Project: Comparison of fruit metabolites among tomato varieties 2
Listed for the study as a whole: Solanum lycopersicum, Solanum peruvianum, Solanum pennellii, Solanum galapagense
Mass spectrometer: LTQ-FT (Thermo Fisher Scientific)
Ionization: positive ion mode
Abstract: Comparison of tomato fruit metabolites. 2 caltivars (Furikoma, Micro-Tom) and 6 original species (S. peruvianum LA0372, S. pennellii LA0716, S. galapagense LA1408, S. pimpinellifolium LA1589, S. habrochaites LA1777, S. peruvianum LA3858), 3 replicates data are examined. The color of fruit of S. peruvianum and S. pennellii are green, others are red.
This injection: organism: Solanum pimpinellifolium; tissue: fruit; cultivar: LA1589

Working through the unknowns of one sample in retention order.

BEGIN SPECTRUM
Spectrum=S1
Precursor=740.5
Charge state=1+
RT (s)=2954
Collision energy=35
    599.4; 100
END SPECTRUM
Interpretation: Ion formula probably C41H75NO8P+. A better scan would help confirm this.

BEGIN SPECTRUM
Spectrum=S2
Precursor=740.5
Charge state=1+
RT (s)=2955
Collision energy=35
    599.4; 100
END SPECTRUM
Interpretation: Ion formula probably C41H75NO8P+. A better scan would help confirm this.

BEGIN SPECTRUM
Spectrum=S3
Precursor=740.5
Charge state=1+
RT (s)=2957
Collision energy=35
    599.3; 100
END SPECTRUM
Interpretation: Ion formula probably C41H75NO8P+. A better scan would help confirm this.

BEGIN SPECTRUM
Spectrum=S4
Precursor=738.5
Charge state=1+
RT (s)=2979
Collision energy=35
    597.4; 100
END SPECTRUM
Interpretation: Ion formula probably C41H73NO8P+. A better scan would help confirm this.

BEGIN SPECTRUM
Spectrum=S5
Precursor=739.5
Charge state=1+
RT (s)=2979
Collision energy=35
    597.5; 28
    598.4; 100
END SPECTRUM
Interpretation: Ion formula probably C41H73NO8P+. The selected precursor is its M+1 isotope peak.

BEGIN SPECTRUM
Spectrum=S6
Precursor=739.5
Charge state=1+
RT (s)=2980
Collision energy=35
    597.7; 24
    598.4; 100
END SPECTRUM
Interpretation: Ion formula probably C41H73NO8P+. The selected precursor is its M+1 isotope peak.

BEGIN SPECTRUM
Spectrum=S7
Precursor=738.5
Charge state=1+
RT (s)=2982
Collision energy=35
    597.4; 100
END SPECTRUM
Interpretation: Ion formula probably C41H73NO8P+. A better scan would help confirm this.

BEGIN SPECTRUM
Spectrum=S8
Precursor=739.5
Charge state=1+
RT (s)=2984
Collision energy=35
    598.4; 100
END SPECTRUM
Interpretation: Ion formula probably C41H73NO8P+. The selected precursor is its M+1 isotope peak.
